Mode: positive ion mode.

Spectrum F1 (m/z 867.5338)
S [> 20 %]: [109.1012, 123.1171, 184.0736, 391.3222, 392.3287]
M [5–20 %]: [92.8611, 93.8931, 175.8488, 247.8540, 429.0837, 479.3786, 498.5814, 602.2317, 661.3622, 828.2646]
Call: By mass alone: 123.1171 C9H15+, 109.1012 C8H13+. RT = 68.3 min

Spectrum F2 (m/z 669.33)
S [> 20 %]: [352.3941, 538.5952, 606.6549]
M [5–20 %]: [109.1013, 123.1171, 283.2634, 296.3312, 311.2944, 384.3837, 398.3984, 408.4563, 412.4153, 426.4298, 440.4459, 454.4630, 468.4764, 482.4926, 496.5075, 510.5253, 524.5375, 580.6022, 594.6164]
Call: By mass alone: 123.1171 C9H15+, 109.1013 C8H13+. RT = 68.3 min

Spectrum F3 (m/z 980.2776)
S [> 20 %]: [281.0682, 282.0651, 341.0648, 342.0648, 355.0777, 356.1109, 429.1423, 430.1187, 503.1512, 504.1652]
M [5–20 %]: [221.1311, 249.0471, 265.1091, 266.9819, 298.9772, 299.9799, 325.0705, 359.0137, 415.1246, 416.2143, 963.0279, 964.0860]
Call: Likely siloxane background ion. A better scan would help confirm this. RT = 68.4 min

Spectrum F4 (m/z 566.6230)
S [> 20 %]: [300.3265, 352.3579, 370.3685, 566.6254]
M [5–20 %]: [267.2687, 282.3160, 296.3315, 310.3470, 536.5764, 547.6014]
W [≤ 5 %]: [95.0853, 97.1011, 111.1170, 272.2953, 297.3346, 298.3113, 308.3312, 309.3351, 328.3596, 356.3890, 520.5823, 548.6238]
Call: By mass alone: 111.1170 C8H15+, 97.1011 C7H13+. RT = 68.5 min

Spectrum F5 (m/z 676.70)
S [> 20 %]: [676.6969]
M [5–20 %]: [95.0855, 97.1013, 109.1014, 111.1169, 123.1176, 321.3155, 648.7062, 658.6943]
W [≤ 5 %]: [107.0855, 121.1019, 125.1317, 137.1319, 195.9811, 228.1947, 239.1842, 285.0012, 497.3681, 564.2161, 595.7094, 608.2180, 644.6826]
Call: By mass alone: 137.1319 C10H17+, 123.1176 C9H15+, 121.1019 C9H13+, 111.1169 C8H15+, 109.1014 C8H13+, 107.0855 C8H11+, 97.1013 C7H13+, 95.0855 C7H11+. RT = 68.7 min

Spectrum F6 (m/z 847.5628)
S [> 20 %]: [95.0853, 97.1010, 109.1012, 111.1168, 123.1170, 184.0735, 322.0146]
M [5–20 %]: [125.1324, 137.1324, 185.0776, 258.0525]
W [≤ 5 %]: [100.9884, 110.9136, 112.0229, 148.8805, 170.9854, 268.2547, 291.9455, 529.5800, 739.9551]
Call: By mass alone: 137.1324 C10H17+, 125.1324 C9H17+, 123.1170 C9H15+, 111.1168 C8H15+, 109.1012 C8H13+, 97.1010 C7H13+, 95.0853 C7H11+. RT = 68.8 min

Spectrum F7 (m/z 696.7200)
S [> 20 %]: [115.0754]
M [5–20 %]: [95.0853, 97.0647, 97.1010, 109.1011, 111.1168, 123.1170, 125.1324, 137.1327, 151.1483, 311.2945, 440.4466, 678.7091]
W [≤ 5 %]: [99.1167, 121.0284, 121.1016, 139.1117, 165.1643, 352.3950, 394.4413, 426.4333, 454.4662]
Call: By mass alone: 151.1483 C11H19+, 137.1327 C10H17+, 125.1324 C9H17+, 123.1170 C9H15+, 111.1168 C8H15+, 109.1011 C8H13+, 97.1010 C7H13+, 95.0853 C7H11+. RT = 68.9 min

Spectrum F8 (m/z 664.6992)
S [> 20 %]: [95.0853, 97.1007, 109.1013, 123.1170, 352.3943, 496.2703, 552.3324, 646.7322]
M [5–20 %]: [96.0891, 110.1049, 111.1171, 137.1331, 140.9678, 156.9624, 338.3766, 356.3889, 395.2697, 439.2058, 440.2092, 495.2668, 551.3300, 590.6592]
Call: By mass alone: 137.1331 C10H17+, 123.1170 C9H15+, 111.1171 C8H15+, 109.1013 C8H13+, 97.1007 C7H13+, 95.0853 C7H11+. RT = 68.9 min

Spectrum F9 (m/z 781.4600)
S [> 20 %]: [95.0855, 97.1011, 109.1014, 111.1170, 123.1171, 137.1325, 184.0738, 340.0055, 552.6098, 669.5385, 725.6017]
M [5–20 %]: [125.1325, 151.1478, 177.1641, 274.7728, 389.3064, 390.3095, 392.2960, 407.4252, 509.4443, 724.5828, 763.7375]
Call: By mass alone: 151.1478 C11H19+, 137.1325 C10H17+, 125.1325 C9H17+, 123.1171 C9H15+, 111.1170 C8H15+, 109.1014 C8H13+, 97.1011 C7H13+, 95.0855 C7H11+. RT = 69.0 min

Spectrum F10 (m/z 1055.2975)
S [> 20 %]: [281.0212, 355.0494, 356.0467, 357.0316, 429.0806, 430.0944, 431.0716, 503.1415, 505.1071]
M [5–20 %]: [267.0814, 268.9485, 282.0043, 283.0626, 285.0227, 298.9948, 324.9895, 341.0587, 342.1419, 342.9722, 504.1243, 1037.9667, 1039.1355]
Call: Likely siloxane background ion. A better scan would help confirm this. RT = 69.2 min

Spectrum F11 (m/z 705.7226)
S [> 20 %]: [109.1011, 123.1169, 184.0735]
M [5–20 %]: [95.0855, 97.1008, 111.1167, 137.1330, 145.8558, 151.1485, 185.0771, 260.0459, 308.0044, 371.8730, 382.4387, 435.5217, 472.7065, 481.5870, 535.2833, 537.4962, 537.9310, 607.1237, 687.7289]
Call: By mass alone: 151.1485 C11H19+, 137.1330 C10H17+, 123.1169 C9H15+, 111.1167 C8H15+, 109.1011 C8H13+, 97.1008 C7H13+, 95.0855 C7H11+. RT = 69.2 min

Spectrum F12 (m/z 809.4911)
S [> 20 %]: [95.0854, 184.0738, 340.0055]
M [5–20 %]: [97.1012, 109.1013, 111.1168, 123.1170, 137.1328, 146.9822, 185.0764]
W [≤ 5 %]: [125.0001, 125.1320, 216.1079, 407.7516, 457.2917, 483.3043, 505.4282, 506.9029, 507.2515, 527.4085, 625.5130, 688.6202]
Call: By mass alone: 137.1328 C10H17+, 123.1170 C9H15+, 111.1168 C8H15+, 109.1013 C8H13+, 97.1012 C7H13+, 95.0854 C7H11+. RT = 69.3 min

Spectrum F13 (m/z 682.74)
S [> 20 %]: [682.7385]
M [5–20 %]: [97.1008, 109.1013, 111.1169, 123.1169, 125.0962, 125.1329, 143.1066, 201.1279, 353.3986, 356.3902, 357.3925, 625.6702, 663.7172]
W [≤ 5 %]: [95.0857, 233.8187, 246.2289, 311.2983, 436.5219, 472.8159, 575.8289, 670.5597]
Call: Likely inorganic or metal-containing ion. A better scan would help confirm this. RT = 69.4 min

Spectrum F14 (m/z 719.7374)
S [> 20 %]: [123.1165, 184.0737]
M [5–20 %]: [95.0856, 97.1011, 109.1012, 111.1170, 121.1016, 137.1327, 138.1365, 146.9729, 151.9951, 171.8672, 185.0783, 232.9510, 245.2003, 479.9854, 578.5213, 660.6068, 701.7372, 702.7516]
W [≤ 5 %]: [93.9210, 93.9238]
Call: By mass alone: 137.1327 C10H17+, 123.1165 C9H15+, 121.1016 C9H13+, 111.1170 C8H15+, 109.1012 C8H13+, 97.1011 C7H13+, 95.0856 C7H11+. RT = 69.4 min

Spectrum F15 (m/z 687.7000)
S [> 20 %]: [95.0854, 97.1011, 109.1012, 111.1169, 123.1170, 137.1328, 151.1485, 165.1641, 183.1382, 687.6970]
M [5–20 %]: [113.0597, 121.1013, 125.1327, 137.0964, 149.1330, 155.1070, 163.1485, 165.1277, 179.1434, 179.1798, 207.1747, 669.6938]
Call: By mass alone: 165.1641 C12H21+, 165.1277 C11H17O+, 163.1485 C12H19+, 155.1070 C9H15O2+, 151.1485 C11H19+, 149.1330 C11H17+, 137.1328 C10H17+, 137.0964 C9H13O+, 125.1327 C9H17+, 123.1170 C9H15+, 121.1013 C9H13+, 111.1169 C8H15+, 109.1012 C8H13+, 97.1011 C7H13+, 95.0854 C7H11+. RT = 69.7 min

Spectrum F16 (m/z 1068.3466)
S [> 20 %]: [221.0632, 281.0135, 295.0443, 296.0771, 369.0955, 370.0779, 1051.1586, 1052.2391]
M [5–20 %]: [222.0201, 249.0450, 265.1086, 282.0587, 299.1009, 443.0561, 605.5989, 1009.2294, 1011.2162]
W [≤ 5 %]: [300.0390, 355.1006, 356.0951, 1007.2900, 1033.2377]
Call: Likely siloxane background ion. A better scan would help confirm this. RT = 69.8 min

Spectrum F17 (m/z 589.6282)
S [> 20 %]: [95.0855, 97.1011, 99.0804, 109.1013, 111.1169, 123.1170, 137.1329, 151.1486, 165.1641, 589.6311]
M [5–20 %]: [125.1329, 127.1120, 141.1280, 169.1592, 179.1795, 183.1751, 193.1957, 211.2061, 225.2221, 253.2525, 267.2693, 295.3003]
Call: By mass alone: 169.1592 C11H21O+, 165.1641 C12H21+, 151.1486 C11H19+, 141.1280 C9H17O+, 137.1329 C10H17+, 127.1120 C8H15O+, 125.1329 C9H17+, 123.1170 C9H15+, 111.1169 C8H15+, 109.1013 C8H13+, 97.1011 C7H13+, 95.0855 C7H11+. RT = 70.0 min

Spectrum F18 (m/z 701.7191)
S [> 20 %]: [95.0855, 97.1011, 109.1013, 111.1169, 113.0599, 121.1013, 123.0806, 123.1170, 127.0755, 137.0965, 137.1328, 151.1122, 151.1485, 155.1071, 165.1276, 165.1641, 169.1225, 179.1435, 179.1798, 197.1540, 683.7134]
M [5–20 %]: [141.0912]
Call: By mass alone: 165.1641 C12H21+, 155.1071 C9H15O2+, 151.1485 C11H19+, 151.1122 C10H15O+, 137.1328 C10H17+, 137.0965 C9H13O+, 123.1170 C9H15+, 123.0806 C8H11O+, 121.1013 C9H13+, 113.0599 C6H9O2+, 111.1169 C8H15+, 109.1013 C8H13+, 97.1011 C7H13+, 95.0855 C7H11+. RT = 70.0 min

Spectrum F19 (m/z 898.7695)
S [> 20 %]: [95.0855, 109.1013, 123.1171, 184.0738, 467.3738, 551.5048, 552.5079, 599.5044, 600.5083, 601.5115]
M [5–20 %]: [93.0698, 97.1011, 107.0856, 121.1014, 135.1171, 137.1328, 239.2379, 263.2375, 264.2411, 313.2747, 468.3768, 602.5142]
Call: By mass alone: 137.1328 C10H17+, 135.1171 C10H15+, 123.1171 C9H15+, 121.1014 C9H13+, 109.1013 C8H13+, 107.0856 C8H11+, 97.1011 C7H13+, 95.0855 C7H11+, 93.0698 C7H9+. RT = 70.0 min

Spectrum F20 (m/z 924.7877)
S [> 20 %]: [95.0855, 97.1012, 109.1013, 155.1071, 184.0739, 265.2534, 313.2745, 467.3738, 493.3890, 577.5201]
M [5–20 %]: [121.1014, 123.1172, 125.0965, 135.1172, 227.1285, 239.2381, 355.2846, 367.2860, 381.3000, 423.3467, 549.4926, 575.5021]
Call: By mass alone: 155.1071 C9H15O2+, 135.1172 C10H15+, 125.0965 C8H13O+, 123.1172 C9H15+, 121.1014 C9H13+, 109.1013 C8H13+, 97.1012 C7H13+, 95.0855 C7H11+. RT = 70.2 min

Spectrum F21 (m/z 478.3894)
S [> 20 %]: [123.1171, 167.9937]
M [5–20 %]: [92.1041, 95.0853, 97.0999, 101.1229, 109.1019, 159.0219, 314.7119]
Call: By mass alone: 123.1171 C9H15+, 109.1019 C8H13+, 95.0853 C7H11+. RT = 70.4 min

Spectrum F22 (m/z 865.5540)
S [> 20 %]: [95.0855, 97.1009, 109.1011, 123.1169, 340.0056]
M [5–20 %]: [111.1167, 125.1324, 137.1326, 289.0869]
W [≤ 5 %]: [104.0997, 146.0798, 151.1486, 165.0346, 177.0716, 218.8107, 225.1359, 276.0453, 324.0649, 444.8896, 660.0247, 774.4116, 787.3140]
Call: By mass alone: 137.1326 C10H17+, 125.1324 C9H17+, 123.1169 C9H15+, 111.1167 C8H15+, 109.1011 C8H13+, 97.1009 C7H13+, 95.0855 C7H11+. RT = 70.4 min

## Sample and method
Source: Homo sapiens
MS platform: LTQ Orbitrap Velos
Sample: extract: MPLEx chloroform phase (lipids); treatment: mock infection; material: primary human microvascular endothelial cells; method: lipidomics, positive mode, HSS T3 column, LTQ Orbitrap Velos; time: 36 h
Title: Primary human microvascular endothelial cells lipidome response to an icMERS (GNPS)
Tags: omics, lipidomics, MERS-CoV
